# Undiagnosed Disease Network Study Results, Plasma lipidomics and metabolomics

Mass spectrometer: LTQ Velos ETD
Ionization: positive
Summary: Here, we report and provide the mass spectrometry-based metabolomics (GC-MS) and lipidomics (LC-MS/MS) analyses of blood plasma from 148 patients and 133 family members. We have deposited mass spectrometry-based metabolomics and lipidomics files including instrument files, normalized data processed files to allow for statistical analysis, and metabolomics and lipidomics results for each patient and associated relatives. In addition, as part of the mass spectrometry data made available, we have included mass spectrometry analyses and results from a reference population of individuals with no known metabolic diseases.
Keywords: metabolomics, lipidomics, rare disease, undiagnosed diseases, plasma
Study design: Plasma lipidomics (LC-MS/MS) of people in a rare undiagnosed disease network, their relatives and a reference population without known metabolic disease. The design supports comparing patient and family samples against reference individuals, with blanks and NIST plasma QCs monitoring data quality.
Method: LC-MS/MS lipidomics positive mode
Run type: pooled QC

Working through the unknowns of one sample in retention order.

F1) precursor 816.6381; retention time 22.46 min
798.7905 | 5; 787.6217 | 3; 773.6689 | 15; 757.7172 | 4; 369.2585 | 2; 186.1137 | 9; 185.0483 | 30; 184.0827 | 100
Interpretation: Best ion formula, uncertain: C46H89NO8P+. The selected precursor is its M+2 isotope peak.

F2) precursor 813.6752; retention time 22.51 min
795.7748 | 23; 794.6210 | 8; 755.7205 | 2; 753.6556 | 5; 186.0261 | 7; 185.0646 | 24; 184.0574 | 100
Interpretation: Best ion formula, uncertain: C47H92N2O6P+. The selected precursor is its M+2 isotope peak.

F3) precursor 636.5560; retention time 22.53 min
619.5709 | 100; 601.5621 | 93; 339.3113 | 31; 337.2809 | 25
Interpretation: Reads as inorganic or metal-containing ion. Confidence 0.80.
